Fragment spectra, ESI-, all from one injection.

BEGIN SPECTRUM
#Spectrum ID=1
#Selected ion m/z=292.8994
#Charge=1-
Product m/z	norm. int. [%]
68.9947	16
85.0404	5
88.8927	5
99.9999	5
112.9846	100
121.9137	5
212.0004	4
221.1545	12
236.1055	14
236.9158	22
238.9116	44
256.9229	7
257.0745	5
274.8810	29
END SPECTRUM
Likely inorganic or metal-containing ion. The spectrum may be mixed. Observed at 25.4 min. Collision energy 30.

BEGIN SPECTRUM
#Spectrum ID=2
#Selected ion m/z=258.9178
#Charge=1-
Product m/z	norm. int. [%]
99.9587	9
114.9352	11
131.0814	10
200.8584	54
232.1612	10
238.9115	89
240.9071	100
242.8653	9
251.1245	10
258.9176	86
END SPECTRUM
Likely inorganic or metal-containing ion. Observed at 25.4 min. Collision energy 30.

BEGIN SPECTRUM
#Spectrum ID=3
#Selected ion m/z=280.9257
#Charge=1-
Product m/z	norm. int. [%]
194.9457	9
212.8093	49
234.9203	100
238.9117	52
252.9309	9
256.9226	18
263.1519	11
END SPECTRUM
Likely inorganic or metal-containing ion. The spectrum may be mixed. Observed at 25.4 min. Collision energy 30.

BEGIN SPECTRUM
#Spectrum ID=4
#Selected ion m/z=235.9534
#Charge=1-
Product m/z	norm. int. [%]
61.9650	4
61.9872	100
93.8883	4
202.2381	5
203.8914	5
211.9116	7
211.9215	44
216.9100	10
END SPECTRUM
Likely inorganic or metal-containing ion. Observed at 25.4 min. Collision energy 30.

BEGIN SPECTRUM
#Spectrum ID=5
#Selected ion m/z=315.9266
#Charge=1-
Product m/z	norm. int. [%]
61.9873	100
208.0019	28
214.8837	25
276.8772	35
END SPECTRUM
Likely inorganic or metal-containing ion. Observed at 25.4 min. Collision energy 30.

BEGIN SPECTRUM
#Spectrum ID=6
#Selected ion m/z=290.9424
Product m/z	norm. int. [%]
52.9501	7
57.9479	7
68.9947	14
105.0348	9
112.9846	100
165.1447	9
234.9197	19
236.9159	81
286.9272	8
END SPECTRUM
Likely inorganic or metal-containing ion. Observed at 25.3 min. Collision energy 30.

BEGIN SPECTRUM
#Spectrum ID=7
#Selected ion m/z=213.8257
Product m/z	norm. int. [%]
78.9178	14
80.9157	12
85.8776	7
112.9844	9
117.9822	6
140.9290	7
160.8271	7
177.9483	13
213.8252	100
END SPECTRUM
Likely inorganic or metal-containing ion. Observed at 25.4 min. Collision energy 30.

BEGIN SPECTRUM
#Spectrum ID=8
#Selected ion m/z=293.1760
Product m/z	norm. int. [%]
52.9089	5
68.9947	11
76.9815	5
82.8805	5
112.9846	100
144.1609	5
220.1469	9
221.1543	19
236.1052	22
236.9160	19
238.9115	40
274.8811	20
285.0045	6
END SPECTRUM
C17H25O4-; most likely C17H26O4 as [M-H]-. No structure assigned. Some main peaks are unassigned, so the spectrum may be mixed. The spectrum may be mixed. Observed at 25.4 min. Collision energy 30.

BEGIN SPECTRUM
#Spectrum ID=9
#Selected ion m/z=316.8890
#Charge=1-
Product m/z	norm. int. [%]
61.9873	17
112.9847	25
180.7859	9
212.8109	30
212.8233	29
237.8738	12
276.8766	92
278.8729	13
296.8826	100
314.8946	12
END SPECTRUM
Likely inorganic or metal-containing ion. Observed at 25.4 min. Collision energy 30.

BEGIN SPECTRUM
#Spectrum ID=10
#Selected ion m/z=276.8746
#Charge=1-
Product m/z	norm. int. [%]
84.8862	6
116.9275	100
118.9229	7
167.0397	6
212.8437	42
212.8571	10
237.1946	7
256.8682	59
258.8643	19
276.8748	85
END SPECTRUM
Likely inorganic or metal-containing ion. Observed at 25.5 min. Collision energy 30.

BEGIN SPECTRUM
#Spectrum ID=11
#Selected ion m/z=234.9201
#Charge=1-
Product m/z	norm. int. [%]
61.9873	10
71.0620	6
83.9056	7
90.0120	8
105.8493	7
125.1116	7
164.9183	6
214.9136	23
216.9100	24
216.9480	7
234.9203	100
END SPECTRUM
Likely inorganic or metal-containing ion. Observed at 25.4 min. Collision energy 30.

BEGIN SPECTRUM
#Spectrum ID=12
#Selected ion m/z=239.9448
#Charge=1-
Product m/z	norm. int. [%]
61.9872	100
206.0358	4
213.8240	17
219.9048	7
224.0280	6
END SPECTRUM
Likely inorganic or metal-containing ion. Observed at 25.5 min. Collision energy 30.

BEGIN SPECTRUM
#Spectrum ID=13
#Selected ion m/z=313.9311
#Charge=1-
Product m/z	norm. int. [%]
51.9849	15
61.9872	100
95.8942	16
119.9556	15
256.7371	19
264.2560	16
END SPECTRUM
Likely inorganic or metal-containing ion. Observed at 25.5 min. Collision energy 30.

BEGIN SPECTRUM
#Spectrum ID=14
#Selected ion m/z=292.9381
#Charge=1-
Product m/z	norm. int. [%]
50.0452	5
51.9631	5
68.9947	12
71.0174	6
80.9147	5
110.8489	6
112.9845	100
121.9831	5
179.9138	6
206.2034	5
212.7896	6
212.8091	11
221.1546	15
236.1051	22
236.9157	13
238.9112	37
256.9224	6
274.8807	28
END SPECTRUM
Likely inorganic or metal-containing ion. The spectrum may be mixed. Observed at 25.5 min. Collision energy 30.

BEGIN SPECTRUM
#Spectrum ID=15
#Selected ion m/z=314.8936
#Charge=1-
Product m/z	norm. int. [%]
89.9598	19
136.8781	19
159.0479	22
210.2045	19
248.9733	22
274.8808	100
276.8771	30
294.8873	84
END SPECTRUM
Likely inorganic or metal-containing ion. Observed at 25.4 min. Collision energy 30.

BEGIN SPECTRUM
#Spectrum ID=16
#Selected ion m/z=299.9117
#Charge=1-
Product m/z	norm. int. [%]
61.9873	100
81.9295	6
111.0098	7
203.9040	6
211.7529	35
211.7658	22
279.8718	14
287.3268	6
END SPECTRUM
Likely inorganic or metal-containing ion. Observed at 25.3 min. Collision energy 30.

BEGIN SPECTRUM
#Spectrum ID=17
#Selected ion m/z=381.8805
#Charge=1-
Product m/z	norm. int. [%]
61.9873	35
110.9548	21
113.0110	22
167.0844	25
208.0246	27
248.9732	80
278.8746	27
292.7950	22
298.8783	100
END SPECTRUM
Likely inorganic or metal-containing ion. Observed at 25.4 min. Collision energy 30.

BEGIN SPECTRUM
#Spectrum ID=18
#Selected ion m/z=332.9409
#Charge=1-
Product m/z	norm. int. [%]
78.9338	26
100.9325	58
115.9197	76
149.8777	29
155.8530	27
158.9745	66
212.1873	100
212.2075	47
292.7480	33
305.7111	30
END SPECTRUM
Likely inorganic or metal-containing ion. Observed at 25.4 min. Collision energy 30.

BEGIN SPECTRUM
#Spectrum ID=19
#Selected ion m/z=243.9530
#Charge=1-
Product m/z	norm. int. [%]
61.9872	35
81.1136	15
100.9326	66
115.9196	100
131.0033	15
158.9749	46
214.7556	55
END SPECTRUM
Likely inorganic or metal-containing ion. Observed at 25.5 min. Collision energy 30.

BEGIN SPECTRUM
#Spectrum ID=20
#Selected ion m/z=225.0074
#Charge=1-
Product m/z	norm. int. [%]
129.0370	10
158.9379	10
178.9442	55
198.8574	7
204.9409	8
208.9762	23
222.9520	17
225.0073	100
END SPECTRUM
Likely inorganic or metal-containing ion. The spectrum may be mixed. Observed at 25.4 min. Collision energy 30.

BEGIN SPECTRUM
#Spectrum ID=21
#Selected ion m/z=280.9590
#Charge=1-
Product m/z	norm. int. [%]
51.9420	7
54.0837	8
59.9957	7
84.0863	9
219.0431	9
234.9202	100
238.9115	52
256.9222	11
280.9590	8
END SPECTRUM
Likely inorganic or metal-containing ion. The spectrum may be mixed. Observed at 25.4 min. Collision energy 30.

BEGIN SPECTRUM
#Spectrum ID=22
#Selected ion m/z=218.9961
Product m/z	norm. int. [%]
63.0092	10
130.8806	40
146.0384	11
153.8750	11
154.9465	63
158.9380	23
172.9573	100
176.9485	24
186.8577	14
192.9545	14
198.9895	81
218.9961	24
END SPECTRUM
Likely inorganic or metal-containing ion. The spectrum may be mixed. Observed at 25.3 min. Collision energy 30.

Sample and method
MS platform: Thermo Q Exactive HF-X Orbitrap
Preparation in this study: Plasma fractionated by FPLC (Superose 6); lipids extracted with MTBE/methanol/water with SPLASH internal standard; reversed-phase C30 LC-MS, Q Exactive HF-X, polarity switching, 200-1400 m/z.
Run type: pooled QC
Method: reversed phase C30, polarity switching
Sample metadata: sec fraction: QC Pool; sample source: Plasma VLDL Fraction; chromatography: Reversed phase; Thermo Accucore C30 (150 x 2.1 mm, 2.6 µm)
Project: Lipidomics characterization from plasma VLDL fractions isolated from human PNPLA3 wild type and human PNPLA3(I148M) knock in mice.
